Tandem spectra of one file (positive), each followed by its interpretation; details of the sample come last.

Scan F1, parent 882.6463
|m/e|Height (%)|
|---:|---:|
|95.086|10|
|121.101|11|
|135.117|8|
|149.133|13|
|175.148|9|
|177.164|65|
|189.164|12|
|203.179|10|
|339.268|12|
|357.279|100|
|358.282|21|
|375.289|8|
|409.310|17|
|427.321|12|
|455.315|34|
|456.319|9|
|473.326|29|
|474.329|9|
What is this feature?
Best ion formula, uncertain: C53H88NO9+. Estimated probability 0.54. Eluted at 297 s.
Assigned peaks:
m/z 95.086 C7H11+
m/z 135.117 C10H15+
m/z 149.133 C11H17+
m/z 175.148 C13H19+
m/z 177.164 C13H21+
m/z 189.164 C14H21+
m/z 203.179 C15H23+
m/z 339.268 C24H35O+
m/z 357.279 C24H37O2+
m/z 375.289 C24H39O3+
m/z 409.310 C28H41O2+
m/z 427.321 C28H43O3+
m/z 455.315 C29H43O4+
m/z 473.326 C29H45O5+

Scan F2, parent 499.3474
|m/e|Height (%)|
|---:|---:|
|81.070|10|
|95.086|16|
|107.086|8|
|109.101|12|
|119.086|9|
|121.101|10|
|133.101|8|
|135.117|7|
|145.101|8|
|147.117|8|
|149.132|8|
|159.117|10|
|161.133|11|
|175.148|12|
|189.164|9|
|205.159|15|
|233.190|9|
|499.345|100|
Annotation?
Fragments with one fitting formula: 161.133 C12H17+, 159.117 C12H15+, 149.132 C11H17+, 147.117 C11H15+, 145.101 C11H13+, 135.117 C10H15+, 119.086 C9H11+, 109.101 C8H13+, 107.086 C8H11+, 95.086 C7H11+, 81.070 C6H9+. Eluted at 290 s.

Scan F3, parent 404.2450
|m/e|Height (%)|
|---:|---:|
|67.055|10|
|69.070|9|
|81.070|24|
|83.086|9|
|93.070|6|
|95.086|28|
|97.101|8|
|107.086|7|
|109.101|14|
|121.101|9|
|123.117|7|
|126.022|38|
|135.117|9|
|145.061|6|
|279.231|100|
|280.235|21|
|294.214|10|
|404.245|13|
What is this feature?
Tentatively the lipid FA 18:2;O amide of taurine (C20H37NO5S, [M+H]+). Estimated probability 0.67. Eluted at 295 s.
Assigned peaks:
m/z 67.055 C5H7+
m/z 69.070 C5H9+
m/z 81.070 C6H9+
m/z 83.086 C6H11+
m/z 93.070 C7H9+
m/z 95.086 C7H11+
m/z 97.101 C7H13+
m/z 107.086 C8H11+
m/z 109.101 C8H13+
m/z 123.117 C9H15+
m/z 126.022 C2H8NO3S+
m/z 135.117 C10H15+
m/z 279.231 C18H31O2+
m/z 404.245 precursor

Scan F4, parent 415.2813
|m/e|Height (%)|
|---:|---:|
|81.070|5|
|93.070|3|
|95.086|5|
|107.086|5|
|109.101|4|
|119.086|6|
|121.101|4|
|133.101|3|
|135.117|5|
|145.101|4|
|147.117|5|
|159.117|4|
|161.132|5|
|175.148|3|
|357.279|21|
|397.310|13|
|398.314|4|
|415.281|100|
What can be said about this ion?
[M+Na]+ of C24H40O4; probably Deoxycholic acid, CC(CCC(=O)O)C1CCC2C3CCC4CC(O)CCC4(C)C3CC(O)C12C or a near isomer. Estimated probability 0.82. Eluted at 298 s.
Assigned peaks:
m/z 81.070 C6H9+
m/z 93.070 C7H9+
m/z 95.086 C7H11+
m/z 107.086 C8H11+
m/z 109.101 C8H13+
m/z 119.086 C9H11+
m/z 135.117 C10H15+
m/z 145.101 C11H13+
m/z 147.117 C11H15+
m/z 159.117 C12H15+
m/z 161.132 C12H17+
m/z 175.148 C13H19+
m/z 357.279 C24H37O2+
m/z 415.281 precursor
Possible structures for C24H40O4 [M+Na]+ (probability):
11% Deoxycholic acid, CC(CCC(=O)O)C1CCC2C3CCC4CC(O)CCC4(C)C3CC(O)C12C
10% 1beta,3alpha-Dihydroxy-5beta-cholan-24-oic Acid, CC(CCC(=O)O)C1CCC2C3CCC4CC(O)CC(O)C4(C)C3CCC12C
9% CC(CCC(=O)O)C1CCC2C3CCC4CC(O)CCC4(C)C3C(O)CC12C
6% COC(=O)CC(C)C1CCC2C3C(O)CC4CC(O)CCC4(C)C3CCC12C
6% CC(CCC(=O)O)C1CCC2C3C(CCC12C)C1(C)CCCCC1CC3(O)O
58% other

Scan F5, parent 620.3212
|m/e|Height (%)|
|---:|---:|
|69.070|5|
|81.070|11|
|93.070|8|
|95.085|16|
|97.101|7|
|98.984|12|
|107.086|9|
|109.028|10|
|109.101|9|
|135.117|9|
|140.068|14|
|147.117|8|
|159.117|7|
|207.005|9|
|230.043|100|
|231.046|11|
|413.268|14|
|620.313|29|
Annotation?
Fragments with one fitting formula: 159.117 C12H15+, 147.117 C11H15+, 135.117 C10H15+, 109.101 C8H13+, 109.028 C6H5O2+, 107.086 C8H11+, 97.101 C7H13+, 95.085 C7H11+, 93.070 C7H9+, 81.070 C6H9+. Eluted at 293 s.

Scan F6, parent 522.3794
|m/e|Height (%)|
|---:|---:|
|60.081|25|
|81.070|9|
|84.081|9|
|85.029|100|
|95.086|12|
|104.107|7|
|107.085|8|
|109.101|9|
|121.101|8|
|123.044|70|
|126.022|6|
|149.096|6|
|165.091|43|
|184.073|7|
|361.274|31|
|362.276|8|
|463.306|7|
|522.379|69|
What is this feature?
Ion C30H52NO6+, likely [M+H]+ of C30H51NO6; structure open. Likely class: Fatty Acyls. Estimated probability 0.82. Eluted at 296 s.
Assigned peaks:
m/z 60.081 C3H10N+
m/z 81.070 C6H9+
m/z 84.081 C5H10N+
m/z 85.029 C4H5O2+
m/z 95.086 C7H11+
m/z 104.107 C5H14NO+
m/z 107.085 C8H11+
m/z 109.101 C8H13+
m/z 123.044 C7H7O2+
m/z 149.096 C10H13O+
m/z 165.091 C10H13O2+
m/z 361.274 C23H37O3+
m/z 463.306 C27H43O6+
m/z 522.379 precursor
Possible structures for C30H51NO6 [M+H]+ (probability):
13% C[N+](C)(C)CC(CC(=O)[O-])OC(=O)CCCCCCCCCCCCCCCCc1cc(O)cc(O)c1 (in silico)
4% CC(CCCCCCCCCCCCCCc1cc(O)cc(O)c1)C(=O)OC(CC(=O)[O-])C[N+](C)(C)C (in silico)
83% other

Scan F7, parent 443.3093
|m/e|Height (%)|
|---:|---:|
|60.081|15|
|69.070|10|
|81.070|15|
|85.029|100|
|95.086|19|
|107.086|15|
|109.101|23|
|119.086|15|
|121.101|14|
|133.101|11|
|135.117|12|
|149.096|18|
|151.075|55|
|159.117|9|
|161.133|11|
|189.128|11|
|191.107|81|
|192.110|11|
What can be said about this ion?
Fragments with one fitting formula: 161.133 C12H17+, 159.117 C12H15+, 149.096 C10H13O+, 135.117 C10H15+, 119.086 C9H11+, 109.101 C8H13+, 107.086 C8H11+, 95.086 C7H11+, 85.029 C4H5O2+, 81.070 C6H9+, 69.070 C5H9+, 60.081 C3H10N+. Commonly read as 85.029 (the acylcarnitine marker), though other structures fit. Eluted at 290 s.

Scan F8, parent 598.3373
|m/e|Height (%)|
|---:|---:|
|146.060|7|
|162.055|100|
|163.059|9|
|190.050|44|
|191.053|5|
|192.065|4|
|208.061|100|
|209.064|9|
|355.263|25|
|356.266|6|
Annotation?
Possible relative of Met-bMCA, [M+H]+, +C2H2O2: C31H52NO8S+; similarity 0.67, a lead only. Eluted at 289 s.

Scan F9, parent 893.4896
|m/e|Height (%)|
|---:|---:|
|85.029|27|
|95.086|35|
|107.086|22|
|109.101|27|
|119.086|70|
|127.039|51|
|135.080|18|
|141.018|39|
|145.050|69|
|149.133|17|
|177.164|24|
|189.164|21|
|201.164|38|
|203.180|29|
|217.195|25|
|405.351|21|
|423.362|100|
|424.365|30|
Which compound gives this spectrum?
Best ion formula, uncertain: C47H73O16+. Estimated probability 0.72. Eluted at 289 s.
Assigned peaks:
m/z 85.029 C4H5O2+
m/z 95.086 C7H11+
m/z 107.086 C8H11+
m/z 109.101 C8H13+
m/z 119.086 C9H11+
m/z 127.039 C6H7O3+
m/z 135.080 C9H11O+
m/z 141.018 C6H5O4+
m/z 145.050 C6H9O4+
m/z 149.133 C11H17+
m/z 177.164 C13H21+
m/z 189.164 C14H21+
m/z 201.164 C15H21+
m/z 203.180 C15H23+
m/z 217.195 C16H25+
m/z 405.351 C30H45+
m/z 423.362 C30H47O+

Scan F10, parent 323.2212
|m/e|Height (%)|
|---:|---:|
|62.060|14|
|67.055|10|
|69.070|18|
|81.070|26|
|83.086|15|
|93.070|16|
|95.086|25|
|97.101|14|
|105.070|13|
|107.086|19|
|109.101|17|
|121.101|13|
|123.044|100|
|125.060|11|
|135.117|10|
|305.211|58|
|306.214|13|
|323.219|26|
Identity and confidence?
Ion C19H31O4+, likely [M+H]+ of C19H30O4; structure open. Estimated probability 0.75. Eluted at 296 s.
Assigned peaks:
m/z 67.055 C5H7+
m/z 69.070 C5H9+
m/z 81.070 C6H9+
m/z 83.086 C6H11+
m/z 93.070 C7H9+
m/z 95.086 C7H11+
m/z 97.101 C7H13+
m/z 105.070 C8H9+
m/z 107.086 C8H11+
m/z 109.101 C8H13+
m/z 123.044 C7H7O2+
m/z 125.060 C7H9O2+
m/z 135.117 C10H15+
m/z 305.211 C19H29O3+
m/z 323.219 precursor

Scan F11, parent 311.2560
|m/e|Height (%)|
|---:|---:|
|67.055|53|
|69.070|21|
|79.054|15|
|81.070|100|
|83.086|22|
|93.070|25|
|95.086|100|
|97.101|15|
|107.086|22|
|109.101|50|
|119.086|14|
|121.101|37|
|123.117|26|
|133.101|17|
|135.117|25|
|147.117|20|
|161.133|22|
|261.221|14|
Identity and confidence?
Best ion formula, uncertain: C19H35O3+. This scan alone may not settle the call. Estimated probability 0.88. Eluted at 294 s.
Assigned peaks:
m/z 67.055 C5H7+
m/z 69.070 C5H9+
m/z 79.054 C6H7+
m/z 81.070 C6H9+
m/z 83.086 C6H11+
m/z 93.070 C7H9+
m/z 95.086 C7H11+
m/z 97.101 C7H13+
m/z 107.086 C8H11+
m/z 109.101 C8H13+
m/z 119.086 C9H11+
m/z 123.117 C9H15+
m/z 135.117 C10H15+
m/z 147.117 C11H15+
m/z 161.133 C12H17+
m/z 261.221 C18H29O+

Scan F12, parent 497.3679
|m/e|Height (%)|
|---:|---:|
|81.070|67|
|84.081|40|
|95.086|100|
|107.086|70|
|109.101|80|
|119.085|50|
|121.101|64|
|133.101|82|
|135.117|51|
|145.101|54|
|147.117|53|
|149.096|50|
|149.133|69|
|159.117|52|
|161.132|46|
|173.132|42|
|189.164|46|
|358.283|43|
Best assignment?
Fragments with one fitting formula: 173.132 C13H17+, 161.132 C12H17+, 159.117 C12H15+, 149.133 C11H17+, 149.096 C10H13O+, 147.117 C11H15+, 145.101 C11H13+, 135.117 C10H15+, 119.085 C9H11+, 109.101 C8H13+, 107.086 C8H11+, 95.086 C7H11+, 84.081 C5H10N+, 81.070 C6H9+. Commonly read as 84.081 (lysine or pipecolate immonium), though other structures fit. Eluted at 296 s.

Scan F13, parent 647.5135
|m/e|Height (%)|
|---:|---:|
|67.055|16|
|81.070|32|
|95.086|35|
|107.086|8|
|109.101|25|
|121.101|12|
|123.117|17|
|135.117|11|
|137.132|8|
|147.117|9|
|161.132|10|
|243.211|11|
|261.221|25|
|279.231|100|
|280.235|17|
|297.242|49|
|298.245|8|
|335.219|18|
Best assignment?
Fragments with one fitting formula: 161.132 C12H17+, 147.117 C11H15+, 137.132 C10H17+, 135.117 C10H15+, 123.117 C9H15+, 109.101 C8H13+, 107.086 C8H11+, 95.086 C7H11+, 81.070 C6H9+, 67.055 C5H7+. Ranked ion formulas (unconfirmed): C35H72N2O6P+ (score 0.18, explains 92%). Eluted at 296 s.

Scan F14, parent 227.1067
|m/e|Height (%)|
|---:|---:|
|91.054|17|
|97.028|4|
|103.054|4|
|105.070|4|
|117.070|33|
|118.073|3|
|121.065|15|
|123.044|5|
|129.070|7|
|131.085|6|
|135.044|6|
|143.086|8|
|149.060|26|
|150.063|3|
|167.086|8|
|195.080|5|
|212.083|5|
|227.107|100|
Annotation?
[M+H]+ of C15H14O2; best candidate, uncertain: Pinosylvin methyl ether, COc1cc(O)cc(C=Cc2ccccc2)c1. Likely class: Stilbenes. Estimated probability 0.65. Eluted at 289 s.
Assigned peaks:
m/z 91.054 C7H7+
m/z 97.028 C5H5O2+
m/z 103.054 C8H7+
m/z 105.070 C8H9+
m/z 117.070 C9H9+
m/z 121.065 C8H9O+
m/z 123.044 C7H7O2+
m/z 129.070 C10H9+
m/z 131.085 C10H11+
m/z 135.044 C8H7O2+
m/z 143.086 C11H11+
m/z 149.060 C9H9O2+
m/z 167.086 C13H11+
m/z 195.080 C14H11O+
m/z 212.083 C14H12O2+•
m/z 227.107 precursor
Possible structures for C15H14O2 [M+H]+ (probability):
65% Pinosylvin methyl ether, COc1cc(O)cc(C=Cc2ccccc2)c1
4% C=C1C(OC)=CC(=O)C1C=Cc1ccccc1
3% 5-methoxy-2-[(E)-2-phenylethenyl]phenol, COc1ccc(C=Cc2ccccc2)c(O)c1
28% other

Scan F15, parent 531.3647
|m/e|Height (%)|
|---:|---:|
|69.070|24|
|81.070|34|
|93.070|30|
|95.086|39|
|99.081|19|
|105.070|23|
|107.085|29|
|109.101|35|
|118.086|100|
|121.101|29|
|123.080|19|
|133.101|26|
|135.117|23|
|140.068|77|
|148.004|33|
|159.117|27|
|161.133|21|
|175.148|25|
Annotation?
Fragments with one fitting formula: 161.133 C12H17+, 159.117 C12H15+, 135.117 C10H15+, 118.086 C5H12NO2+, 109.101 C8H13+, 107.085 C8H11+, 105.070 C8H9+, 99.081 C6H11O+, 95.086 C7H11+, 93.070 C7H9+, 81.070 C6H9+, 69.070 C5H9+. Eluted at 288 s.

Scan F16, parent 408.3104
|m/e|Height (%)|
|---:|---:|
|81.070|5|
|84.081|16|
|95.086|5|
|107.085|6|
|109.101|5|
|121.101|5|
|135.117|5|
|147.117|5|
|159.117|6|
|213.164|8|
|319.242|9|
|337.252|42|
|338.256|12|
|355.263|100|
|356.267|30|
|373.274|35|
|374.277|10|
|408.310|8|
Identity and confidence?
Tentatively 7alpha-hydroxy-3-oxo-5beta-cholan-24-oate, CC(CCC(=O)O)C1CCC2C3C(O)CC4CC(=O)CCC4(C)C3CCC12C or a related isomer (C24H38O4, [M+NH4]+). Likely class: Steroids and steroid derivatives. Estimated probability 0.68. Eluted at 299 s.
Assigned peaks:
m/z 81.070 C6H9+
m/z 95.086 C7H11+
m/z 107.085 C8H11+
m/z 109.101 C8H13+
m/z 135.117 C10H15+
m/z 147.117 C11H15+
m/z 159.117 C12H15+
m/z 213.164 C16H21+
m/z 319.242 C24H31+
m/z 337.252 C24H33O+
m/z 355.263 C24H35O2+
m/z 373.274 C24H37O3+
m/z 408.310 precursor
Possible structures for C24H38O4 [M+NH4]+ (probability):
41% 7alpha-hydroxy-3-oxo-5beta-cholan-24-oate, CC(CCC(=O)O)C1CCC2C3C(O)CC4CC(=O)CCC4(C)C3CCC12C
24% 12alpha-hydroxy-3-oxo-5beta-cholan-24-oate, CC(CCC(=O)O)C1CCC2C3CCC4CC(=O)CCC4(C)C3CC(O)C12C
6% 3beta-Hydroxy-11-oxo-5beta-cholan-24-oic Acid, CC(CCC(=O)O)C1CCC2C3CCC4CC(O)CCC4(C)C3C(=O)CC12C
5% CC(CCC(=O)O)C1CCC2C3CC(=O)C4CC(O)CCC4(C)C3CCC12C
24% other

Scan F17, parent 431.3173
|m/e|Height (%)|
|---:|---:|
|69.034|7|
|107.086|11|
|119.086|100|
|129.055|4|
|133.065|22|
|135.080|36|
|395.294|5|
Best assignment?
Ion C27H43O4+, likely [M+H]+ of C27H42O4; structure open. Estimated probability 0.72. Eluted at 288 s.
Assigned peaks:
m/z 69.034 C4H5O+
m/z 107.086 C8H11+
m/z 119.086 C9H11+
m/z 129.055 C6H9O3+
m/z 133.065 C9H9O+
m/z 135.080 C9H11O+
m/z 395.294 C27H39O2+

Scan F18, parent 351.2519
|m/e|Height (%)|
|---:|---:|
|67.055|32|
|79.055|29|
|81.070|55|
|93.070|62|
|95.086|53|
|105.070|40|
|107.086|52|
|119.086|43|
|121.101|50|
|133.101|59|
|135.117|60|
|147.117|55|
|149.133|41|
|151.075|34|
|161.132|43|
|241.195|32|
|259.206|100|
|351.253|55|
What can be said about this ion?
Ion C21H35O4+, likely [M+H]+ of C21H34O4; structure open. Estimated probability 0.93. Eluted at 288 s.
Assigned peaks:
m/z 67.055 C5H7+
m/z 79.055 C6H7+
m/z 81.070 C6H9+
m/z 93.070 C7H9+
m/z 95.086 C7H11+
m/z 105.070 C8H9+
m/z 107.086 C8H11+
m/z 119.086 C9H11+
m/z 135.117 C10H15+
m/z 147.117 C11H15+
m/z 149.133 C11H17+
m/z 151.075 C9H11O2+
m/z 161.132 C12H17+
m/z 241.195 C18H25+
m/z 259.206 C18H27O+
m/z 351.253 precursor

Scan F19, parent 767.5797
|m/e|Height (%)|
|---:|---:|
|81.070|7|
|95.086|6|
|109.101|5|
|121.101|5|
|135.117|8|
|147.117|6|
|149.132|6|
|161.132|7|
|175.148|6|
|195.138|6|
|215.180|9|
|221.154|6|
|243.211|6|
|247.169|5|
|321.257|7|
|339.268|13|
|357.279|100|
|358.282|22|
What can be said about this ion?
Tentatively CC(CCC(=O)OC1CCC2(C)C(CCC3C2CC(O)C2(C)C(C(C)CCC(=O)O)CCC32)C1)C1CCC2C3CCC4CC(O)CCC4(C)C3CC(O)C12C or a related isomer (C48H78O7, [M+H]+). Likely class: Steroids and steroid derivatives. Estimated probability 0.51. Eluted at 298 s.
Assigned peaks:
m/z 81.070 C6H9+
m/z 95.086 C7H11+
m/z 109.101 C8H13+
m/z 135.117 C10H15+
m/z 147.117 C11H15+
m/z 149.132 C11H17+
m/z 161.132 C12H17+
m/z 175.148 C13H19+
m/z 195.138 C12H19O2+
m/z 215.180 C16H23+
m/z 221.154 C14H21O2+
m/z 243.211 C18H27+
m/z 247.169 C16H23O2+
m/z 321.257 C24H33+
m/z 339.268 C24H35O+
m/z 357.279 C24H37O2+

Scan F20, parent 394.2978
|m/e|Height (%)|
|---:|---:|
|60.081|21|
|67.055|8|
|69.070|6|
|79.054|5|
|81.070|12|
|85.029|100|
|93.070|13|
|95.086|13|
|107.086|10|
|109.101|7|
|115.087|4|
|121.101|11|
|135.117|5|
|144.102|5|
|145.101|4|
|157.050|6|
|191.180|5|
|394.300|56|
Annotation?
Fragments with one fitting formula: 135.117 C10H15+, 109.101 C8H13+, 107.086 C8H11+, 95.086 C7H11+, 93.070 C7H9+, 85.029 C4H5O2+, 81.070 C6H9+, 79.054 C6H7+, 69.070 C5H9+, 67.055 C5H7+, 60.081 C3H10N+. Commonly read as 85.029 (the acylcarnitine marker), though other structures fit. Ranked ion formulas (unconfirmed): C20H44NO4S+ (score 0.21, explains 93%). Eluted at 292 s.

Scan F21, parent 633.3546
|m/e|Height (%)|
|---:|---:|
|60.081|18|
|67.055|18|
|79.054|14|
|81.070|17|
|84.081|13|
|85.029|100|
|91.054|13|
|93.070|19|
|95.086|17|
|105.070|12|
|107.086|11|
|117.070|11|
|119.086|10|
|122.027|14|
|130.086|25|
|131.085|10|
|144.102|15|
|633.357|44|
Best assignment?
Fragments with one fitting formula: 131.085 C10H11+, 130.086 C6H12NO2+, 119.086 C9H11+, 117.070 C9H9+, 107.086 C8H11+, 105.070 C8H9+, 95.086 C7H11+, 93.070 C7H9+, 91.054 C7H7+, 85.029 C4H5O2+, 84.081 C5H10N+, 81.070 C6H9+, 79.054 C6H7+, 67.055 C5H7+, 60.081 C3H10N+. Commonly read as 85.029 (the acylcarnitine marker), though other structures fit. Eluted at 292 s.

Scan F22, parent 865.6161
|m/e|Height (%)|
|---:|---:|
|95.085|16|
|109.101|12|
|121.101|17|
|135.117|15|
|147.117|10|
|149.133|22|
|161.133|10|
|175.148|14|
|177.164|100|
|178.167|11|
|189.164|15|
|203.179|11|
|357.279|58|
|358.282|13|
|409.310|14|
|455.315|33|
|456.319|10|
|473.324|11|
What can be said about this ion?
Fragments with one fitting formula: 161.133 C12H17+, 149.133 C11H17+, 147.117 C11H15+, 135.117 C10H15+, 109.101 C8H13+, 95.085 C7H11+. Eluted at 297 s.

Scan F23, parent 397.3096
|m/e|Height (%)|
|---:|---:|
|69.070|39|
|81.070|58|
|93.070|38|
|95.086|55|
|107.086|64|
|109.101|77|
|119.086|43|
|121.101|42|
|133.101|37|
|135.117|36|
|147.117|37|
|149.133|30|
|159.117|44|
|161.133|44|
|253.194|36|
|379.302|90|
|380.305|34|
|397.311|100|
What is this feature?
Fragments with one fitting formula: 161.133 C12H17+, 159.117 C12H15+, 149.133 C11H17+, 147.117 C11H15+, 135.117 C10H15+, 119.086 C9H11+, 109.101 C8H13+, 107.086 C8H11+, 95.086 C7H11+, 93.070 C7H9+, 81.070 C6H9+, 69.070 C5H9+. Eluted at 293 s.

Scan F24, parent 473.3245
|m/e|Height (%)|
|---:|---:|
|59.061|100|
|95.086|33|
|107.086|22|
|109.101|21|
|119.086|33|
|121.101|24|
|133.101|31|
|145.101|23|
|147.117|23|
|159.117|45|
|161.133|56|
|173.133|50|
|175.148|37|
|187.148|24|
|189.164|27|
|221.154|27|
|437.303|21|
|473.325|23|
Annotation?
Ion C29H45O5+, likely [M+H]+ of C29H44O5; structure open. Estimated probability 0.86. Eluted at 289 s.
Assigned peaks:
m/z 95.086 C7H11+
m/z 107.086 C8H11+
m/z 109.101 C8H13+
m/z 119.086 C9H11+
m/z 145.101 C11H13+
m/z 147.117 C11H15+
m/z 159.117 C12H15+
m/z 161.133 C12H17+
m/z 173.133 C13H17+
m/z 175.148 C13H19+
m/z 187.148 C14H19+
m/z 189.164 C14H21+
m/z 221.154 C14H21O2+
m/z 437.303 C29H41O3+
m/z 473.325 precursor

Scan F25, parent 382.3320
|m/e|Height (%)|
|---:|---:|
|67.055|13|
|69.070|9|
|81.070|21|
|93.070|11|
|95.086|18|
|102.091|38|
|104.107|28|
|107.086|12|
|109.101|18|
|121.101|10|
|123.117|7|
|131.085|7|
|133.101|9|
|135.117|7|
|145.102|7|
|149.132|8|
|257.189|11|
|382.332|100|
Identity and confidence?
Ranked ion formulas (unconfirmed): C23H44NO3+ (score 0.89, explains 95%). Top candidate: [M+H]+ of C23H43NO3. If C23H44NO3+: fragments: 149.132 C11H17+, 145.102 C11H13+, 135.117 C10H15+, 131.085 C10H11+, 123.117 C9H15+, 109.101 C8H13+, 107.086 C8H11+, 104.107 C5H14NO+, 102.091 C5H12NO+, 95.086 C7H11+, 93.070 C7H9+, 81.070 C6H9+, 69.070 C5H9+, 67.055 C5H7+. Eluted at 288 s.

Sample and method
Organism: Mus musculus
MS platform: Q Exactive
Preparation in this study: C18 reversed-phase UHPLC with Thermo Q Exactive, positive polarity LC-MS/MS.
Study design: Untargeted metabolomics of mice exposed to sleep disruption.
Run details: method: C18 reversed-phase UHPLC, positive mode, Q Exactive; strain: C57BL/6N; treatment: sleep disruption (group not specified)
Project: ONR MouseStudy
